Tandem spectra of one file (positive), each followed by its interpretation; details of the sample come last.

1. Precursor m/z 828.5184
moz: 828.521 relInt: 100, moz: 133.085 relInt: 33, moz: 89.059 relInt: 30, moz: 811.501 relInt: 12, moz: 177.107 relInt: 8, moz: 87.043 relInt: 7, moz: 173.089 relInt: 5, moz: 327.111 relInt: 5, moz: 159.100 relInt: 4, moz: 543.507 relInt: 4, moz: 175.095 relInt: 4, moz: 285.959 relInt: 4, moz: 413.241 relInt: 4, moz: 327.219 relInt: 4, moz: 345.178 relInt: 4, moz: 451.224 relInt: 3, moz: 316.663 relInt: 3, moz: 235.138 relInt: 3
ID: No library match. Formula: undetermined. Low-mass fragments fit 89.059 C4H9O2+, 87.043 C4H7O2+. Retention time: 3.4 min.

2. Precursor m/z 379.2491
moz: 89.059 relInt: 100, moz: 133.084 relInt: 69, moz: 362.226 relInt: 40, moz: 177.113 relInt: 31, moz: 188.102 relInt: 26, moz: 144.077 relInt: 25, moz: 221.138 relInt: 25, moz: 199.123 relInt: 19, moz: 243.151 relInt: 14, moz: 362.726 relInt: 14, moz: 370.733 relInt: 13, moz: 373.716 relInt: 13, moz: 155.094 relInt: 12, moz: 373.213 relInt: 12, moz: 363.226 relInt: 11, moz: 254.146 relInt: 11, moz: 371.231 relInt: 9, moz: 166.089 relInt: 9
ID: Tentative composition C22H35O5+. A better scan would help confirm this. Retention time: 3.2 min.

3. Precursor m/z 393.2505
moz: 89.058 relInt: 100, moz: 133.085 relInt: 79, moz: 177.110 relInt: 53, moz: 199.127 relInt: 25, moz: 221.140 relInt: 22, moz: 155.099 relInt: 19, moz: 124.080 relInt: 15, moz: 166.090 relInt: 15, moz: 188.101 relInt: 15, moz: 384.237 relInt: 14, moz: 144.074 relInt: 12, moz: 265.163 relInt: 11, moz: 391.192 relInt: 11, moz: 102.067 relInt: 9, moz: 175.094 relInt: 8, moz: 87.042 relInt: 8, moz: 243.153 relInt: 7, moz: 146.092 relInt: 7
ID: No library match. Formula: undetermined. Low-mass fragments fit 89.058 C4H9O2+, 87.042 C4H7O2+. Retention time: 3.3 min.

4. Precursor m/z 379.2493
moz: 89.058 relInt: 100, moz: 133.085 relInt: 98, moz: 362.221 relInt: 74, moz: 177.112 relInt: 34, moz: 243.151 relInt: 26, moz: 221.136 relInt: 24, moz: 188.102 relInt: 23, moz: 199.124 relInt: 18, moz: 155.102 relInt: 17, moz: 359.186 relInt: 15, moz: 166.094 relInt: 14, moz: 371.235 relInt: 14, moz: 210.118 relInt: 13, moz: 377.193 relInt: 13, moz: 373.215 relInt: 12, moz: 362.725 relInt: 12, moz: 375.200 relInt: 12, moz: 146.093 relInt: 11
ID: Tentative composition C22H35O5+. A better scan would help confirm this. Retention time: 3.3 min.

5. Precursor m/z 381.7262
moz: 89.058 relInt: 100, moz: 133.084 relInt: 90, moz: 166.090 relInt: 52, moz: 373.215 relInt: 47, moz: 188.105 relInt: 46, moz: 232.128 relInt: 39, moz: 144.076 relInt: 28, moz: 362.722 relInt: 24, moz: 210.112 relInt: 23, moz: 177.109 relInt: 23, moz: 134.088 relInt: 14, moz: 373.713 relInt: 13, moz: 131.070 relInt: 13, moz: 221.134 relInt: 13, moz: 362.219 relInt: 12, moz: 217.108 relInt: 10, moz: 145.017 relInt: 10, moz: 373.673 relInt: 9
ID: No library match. Formula: undetermined. Low-mass fragments fit 89.058 C4H9O2+. Retention time: 3.3 min.

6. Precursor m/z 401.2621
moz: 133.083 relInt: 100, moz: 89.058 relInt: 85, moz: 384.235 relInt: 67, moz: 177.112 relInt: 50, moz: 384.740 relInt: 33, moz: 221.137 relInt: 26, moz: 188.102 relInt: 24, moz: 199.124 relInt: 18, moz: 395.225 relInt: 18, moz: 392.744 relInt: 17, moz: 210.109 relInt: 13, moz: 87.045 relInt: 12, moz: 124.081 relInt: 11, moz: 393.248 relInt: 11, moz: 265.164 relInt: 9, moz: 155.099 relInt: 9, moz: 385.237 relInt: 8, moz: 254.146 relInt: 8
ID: Tentative composition C20H37N2O6+. A better scan would help confirm this. Retention time: 3.3 min.
Peak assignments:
- 384.235 C20H34NO6+ loss of NH3
- 265.164 C12H25O6+
- 221.137 C10H21O5+
- 210.109 C11H16NO3+
- 177.112 C8H17O4+
- 133.083 C6H13O3+
- 89.058 C4H9O2+

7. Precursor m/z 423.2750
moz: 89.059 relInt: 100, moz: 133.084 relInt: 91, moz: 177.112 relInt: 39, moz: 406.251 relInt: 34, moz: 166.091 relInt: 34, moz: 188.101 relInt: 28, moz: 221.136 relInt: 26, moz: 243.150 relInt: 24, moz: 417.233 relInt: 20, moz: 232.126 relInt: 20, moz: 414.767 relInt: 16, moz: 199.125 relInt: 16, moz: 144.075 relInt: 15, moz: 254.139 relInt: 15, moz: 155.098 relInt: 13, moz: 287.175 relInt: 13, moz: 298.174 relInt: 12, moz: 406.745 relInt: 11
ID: Tentative composition C24H39O6+. A better scan would help confirm this. Retention time: 3.3 min.
Candidates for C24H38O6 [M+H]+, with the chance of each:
- CC(CCC(=O)O)C1CCC2C3C(O)CC4CC(O)CCC4(C)C3C(=O)C(O)C12C, p=0.09
- CC(CCC(=O)O)C1CCC2C3C(=O)C(O)C4CC(O)CCC4(C)C3CC(O)C12C, p=0.04
- other, p=0.87

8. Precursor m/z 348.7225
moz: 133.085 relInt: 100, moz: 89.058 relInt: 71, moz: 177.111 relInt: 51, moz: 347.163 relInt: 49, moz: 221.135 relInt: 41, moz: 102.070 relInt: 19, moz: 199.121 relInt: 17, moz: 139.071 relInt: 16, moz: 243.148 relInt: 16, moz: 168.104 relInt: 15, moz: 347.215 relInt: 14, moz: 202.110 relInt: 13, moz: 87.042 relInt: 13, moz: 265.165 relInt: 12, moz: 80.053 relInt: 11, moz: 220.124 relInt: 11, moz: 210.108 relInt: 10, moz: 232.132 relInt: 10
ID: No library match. Formula: undetermined. Low-mass fragments fit 89.058 C4H9O2+, 87.042 C4H7O2+. Retention time: 3.2 min.

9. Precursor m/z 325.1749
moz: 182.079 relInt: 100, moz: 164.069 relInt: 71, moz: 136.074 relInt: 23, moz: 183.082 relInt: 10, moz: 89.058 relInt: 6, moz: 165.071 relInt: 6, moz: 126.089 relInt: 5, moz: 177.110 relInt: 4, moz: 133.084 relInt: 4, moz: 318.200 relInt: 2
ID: Tentative composition C16H25N2O5+. This ion alone may not settle the call. Retention time: 3.1 min.
Peak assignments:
- 182.079 C9H12NO3+
- 177.110 C8H17O4+
- 164.069 C9H10NO2+
- 136.074 C8H10NO+
- 126.089 C7H12NO+
- 89.058 C4H9O2+

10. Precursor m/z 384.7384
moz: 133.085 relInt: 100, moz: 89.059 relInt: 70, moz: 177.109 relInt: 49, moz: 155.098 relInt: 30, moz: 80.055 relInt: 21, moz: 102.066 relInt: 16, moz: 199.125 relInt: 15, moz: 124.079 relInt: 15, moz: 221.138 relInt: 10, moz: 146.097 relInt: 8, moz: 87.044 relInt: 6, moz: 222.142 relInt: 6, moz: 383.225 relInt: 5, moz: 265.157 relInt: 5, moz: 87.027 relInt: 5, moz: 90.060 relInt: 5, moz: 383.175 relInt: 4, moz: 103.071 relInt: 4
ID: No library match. Formula: undetermined. Low-mass fragments fit 89.059 C4H9O2+, 87.044 C4H7O2+. Retention time: 3.3 min.

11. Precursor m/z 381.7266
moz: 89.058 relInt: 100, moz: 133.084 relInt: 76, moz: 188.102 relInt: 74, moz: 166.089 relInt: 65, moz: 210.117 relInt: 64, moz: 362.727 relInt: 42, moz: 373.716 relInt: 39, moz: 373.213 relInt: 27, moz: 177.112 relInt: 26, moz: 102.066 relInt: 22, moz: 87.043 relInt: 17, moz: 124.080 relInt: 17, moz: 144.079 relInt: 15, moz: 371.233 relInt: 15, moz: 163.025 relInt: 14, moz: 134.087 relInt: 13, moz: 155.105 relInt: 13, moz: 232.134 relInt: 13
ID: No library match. Formula: undetermined. Low-mass fragments fit 89.058 C4H9O2+, 87.043 C4H7O2+. Retention time: 3.2 min.

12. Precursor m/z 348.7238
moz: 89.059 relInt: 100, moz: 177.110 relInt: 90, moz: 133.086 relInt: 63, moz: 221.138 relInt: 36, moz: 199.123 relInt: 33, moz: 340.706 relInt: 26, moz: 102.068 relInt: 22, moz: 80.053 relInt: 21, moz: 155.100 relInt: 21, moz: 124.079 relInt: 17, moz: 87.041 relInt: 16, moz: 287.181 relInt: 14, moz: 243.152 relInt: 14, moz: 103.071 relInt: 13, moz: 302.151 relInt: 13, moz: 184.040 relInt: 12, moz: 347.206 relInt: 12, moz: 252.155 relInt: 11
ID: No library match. Formula: undetermined. Low-mass fragments fit 89.059 C4H9O2+. Retention time: 3.2 min.

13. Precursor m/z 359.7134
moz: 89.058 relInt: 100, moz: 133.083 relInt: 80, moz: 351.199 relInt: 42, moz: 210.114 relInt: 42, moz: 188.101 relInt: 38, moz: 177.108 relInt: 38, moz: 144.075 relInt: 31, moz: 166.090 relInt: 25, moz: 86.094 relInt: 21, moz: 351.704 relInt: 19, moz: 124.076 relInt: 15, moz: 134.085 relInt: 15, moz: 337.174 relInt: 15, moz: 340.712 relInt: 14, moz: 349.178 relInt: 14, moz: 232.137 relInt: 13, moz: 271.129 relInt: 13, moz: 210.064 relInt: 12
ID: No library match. Formula: undetermined. Low-mass fragments fit 124.076 C7H10NO+, 89.058 C4H9O2+, 86.094 C5H12N+. Retention time: 3.2 min.

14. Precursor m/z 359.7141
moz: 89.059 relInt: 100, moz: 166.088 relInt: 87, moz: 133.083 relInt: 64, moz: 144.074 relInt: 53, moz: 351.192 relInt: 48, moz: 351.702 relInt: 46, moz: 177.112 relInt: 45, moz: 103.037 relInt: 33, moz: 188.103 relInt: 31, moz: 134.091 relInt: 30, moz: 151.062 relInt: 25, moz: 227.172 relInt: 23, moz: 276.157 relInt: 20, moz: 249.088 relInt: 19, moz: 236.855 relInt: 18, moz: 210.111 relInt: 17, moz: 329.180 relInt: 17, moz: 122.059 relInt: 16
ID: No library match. Formula: undetermined. Low-mass fragments fit 103.037 C4H7O3+, 89.059 C4H9O2+. Retention time: 3.2 min.

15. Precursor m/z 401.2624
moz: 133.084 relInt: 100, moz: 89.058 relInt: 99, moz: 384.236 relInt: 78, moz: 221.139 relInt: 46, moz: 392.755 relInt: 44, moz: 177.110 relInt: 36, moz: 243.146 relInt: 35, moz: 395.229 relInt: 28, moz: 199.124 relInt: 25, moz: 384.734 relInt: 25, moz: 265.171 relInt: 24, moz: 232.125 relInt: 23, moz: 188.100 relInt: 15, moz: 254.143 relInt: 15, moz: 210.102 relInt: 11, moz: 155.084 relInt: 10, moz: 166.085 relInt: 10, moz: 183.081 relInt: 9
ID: Tentative composition C20H37N2O6+. A better scan would help confirm this. Retention time: 3.3 min.
Peak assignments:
- 384.236 C20H34NO6+ loss of NH3
- 265.171 C11H25N2O5+
- 177.110 C8H17O4+
- 166.085 C9H12NO2+
- 155.084 C12H11+
- 133.084 C6H13O3+
- 89.058 C4H9O2+

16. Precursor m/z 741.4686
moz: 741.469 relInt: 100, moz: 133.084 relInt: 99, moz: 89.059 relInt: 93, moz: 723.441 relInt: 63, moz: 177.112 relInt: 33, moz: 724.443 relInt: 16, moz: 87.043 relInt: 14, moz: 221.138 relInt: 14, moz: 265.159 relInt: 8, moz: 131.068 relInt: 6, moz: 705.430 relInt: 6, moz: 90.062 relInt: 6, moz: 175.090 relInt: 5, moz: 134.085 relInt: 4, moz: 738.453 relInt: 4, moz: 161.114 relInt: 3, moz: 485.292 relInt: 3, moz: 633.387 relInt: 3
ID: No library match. Formula: undetermined. Low-mass fragments fit 89.059 C4H9O2+, 87.043 C4H7O2+. Retention time: 3.2 min.

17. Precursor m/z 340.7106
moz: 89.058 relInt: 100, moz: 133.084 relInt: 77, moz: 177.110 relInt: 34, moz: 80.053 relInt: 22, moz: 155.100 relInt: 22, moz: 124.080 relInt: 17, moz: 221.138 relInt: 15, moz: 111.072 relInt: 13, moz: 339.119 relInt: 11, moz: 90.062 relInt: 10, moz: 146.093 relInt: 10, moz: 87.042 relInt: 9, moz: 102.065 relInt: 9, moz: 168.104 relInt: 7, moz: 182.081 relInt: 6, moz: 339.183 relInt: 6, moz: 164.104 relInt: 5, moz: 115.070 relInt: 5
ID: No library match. Formula: undetermined. Low-mass fragments fit 89.058 C4H9O2+, 87.042 C4H7O2+. Retention time: 3.2 min.

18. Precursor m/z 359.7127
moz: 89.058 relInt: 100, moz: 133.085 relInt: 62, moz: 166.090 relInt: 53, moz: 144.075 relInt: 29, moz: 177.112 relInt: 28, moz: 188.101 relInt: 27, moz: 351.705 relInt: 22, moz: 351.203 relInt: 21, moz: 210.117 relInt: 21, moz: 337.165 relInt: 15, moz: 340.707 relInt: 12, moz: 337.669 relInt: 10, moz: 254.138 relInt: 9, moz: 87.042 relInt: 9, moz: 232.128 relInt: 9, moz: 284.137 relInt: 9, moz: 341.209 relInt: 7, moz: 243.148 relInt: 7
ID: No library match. Formula: undetermined. Low-mass fragments fit 89.058 C4H9O2+, 87.042 C4H7O2+. Retention time: 3.2 min.

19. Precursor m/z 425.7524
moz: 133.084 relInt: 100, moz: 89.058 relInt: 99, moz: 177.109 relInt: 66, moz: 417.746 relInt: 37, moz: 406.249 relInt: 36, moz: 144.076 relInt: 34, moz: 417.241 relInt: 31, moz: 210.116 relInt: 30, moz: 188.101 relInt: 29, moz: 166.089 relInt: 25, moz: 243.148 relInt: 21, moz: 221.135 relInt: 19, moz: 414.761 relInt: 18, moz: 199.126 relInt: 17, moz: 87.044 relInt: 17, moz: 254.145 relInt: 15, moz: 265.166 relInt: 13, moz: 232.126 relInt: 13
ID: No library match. Formula: undetermined. Low-mass fragments fit 89.058 C4H9O2+, 87.044 C4H7O2+. Retention time: 3.3 min.

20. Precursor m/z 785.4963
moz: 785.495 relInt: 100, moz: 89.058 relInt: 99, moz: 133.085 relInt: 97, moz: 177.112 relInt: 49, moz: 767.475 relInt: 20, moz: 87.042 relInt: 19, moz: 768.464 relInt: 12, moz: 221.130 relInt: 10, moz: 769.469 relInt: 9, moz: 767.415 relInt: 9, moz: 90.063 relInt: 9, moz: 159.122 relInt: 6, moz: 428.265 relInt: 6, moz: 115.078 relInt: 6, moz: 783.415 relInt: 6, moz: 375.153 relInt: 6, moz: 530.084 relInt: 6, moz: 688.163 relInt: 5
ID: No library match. Formula: undetermined. Neutral losses: NH3 to 768.464. Low-mass fragments fit 89.058 C4H9O2+, 87.042 C4H7O2+. Retention time: 3.3 min.

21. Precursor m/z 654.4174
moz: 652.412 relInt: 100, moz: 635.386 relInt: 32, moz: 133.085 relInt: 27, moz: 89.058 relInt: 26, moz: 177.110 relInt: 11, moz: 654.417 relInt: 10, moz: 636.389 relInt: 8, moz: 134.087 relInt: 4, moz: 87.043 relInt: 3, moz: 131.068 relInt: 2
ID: [M+NH4]+ of C28H58O15; best candidate, uncertain: HO-PEG14-OH, OCCOCCOCCOCCOCCOCCOCCOCCOCCOCCOCCOCCOCCOCCO. What was isolated is the M+2 isotope of that ion. Retention time: 3.1 min.

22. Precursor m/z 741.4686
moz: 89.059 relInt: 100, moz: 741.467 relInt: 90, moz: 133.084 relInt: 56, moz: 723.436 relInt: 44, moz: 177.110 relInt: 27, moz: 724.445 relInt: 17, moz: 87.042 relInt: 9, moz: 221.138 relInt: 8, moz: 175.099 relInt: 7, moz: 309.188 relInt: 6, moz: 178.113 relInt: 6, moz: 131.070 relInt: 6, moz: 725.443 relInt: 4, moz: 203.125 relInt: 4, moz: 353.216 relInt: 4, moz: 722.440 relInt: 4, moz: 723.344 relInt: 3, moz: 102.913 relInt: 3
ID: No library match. Formula: undetermined. Neutral losses: NH3 to 724.445. Low-mass fragments fit 89.059 C4H9O2+, 87.042 C4H7O2+. Retention time: 3.3 min.

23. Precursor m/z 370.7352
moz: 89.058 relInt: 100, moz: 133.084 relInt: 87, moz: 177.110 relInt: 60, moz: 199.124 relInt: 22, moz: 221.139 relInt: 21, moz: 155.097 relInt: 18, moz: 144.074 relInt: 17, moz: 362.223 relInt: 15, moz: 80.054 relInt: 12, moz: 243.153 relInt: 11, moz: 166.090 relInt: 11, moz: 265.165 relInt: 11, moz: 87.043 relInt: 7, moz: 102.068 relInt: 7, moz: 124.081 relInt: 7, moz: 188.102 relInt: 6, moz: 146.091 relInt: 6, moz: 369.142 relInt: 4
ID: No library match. Formula: undetermined. Low-mass fragments fit 89.058 C4H9O2+, 87.043 C4H7O2+. Retention time: 3.3 min.

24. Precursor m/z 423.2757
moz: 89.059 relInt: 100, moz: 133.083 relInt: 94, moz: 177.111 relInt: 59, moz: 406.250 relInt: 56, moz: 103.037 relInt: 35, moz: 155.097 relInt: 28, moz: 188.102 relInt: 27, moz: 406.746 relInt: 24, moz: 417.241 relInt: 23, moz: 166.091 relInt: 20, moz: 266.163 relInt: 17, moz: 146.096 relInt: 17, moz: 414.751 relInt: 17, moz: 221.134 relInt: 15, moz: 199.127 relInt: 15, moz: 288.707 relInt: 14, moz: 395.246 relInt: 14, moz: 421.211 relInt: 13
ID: Tentative composition C24H39O6+. A better scan would help confirm this. Retention time: 3.4 min.
Peak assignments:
- 221.134 C10H21O5+
- 103.037 C4H7O3+
Candidates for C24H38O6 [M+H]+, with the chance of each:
- CC(CCC(=O)O)C1CCC2C3C(O)CC4CC(O)CCC4(C)C3C(=O)C(O)C12C, p=0.09
- CC(CCC(=O)O)C1CCC2C3C(=O)C(O)C4CC(O)CCC4(C)C3CC(O)C12C, p=0.04
- other, p=0.87

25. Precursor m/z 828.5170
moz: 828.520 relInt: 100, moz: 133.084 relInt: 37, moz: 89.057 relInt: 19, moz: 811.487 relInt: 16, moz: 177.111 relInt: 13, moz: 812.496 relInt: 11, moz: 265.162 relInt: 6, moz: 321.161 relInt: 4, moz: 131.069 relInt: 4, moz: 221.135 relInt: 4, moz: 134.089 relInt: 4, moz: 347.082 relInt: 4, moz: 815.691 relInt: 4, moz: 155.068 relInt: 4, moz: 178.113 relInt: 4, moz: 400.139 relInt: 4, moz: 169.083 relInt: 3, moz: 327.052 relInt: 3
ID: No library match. Formula: undetermined. Neutral losses: NH3 to 811.487. Low-mass fragments fit 89.057 C4H9O2+. Retention time: 3.3 min.

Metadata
Sample origin: Homo sapiens
Instrument: maXis impact HD
Study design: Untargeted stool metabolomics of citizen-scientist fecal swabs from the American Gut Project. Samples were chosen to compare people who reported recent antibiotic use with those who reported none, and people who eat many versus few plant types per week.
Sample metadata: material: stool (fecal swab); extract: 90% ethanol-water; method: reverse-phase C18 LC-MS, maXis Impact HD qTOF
Dataset: American Gut Phase 1 - Metabolomics
Accession: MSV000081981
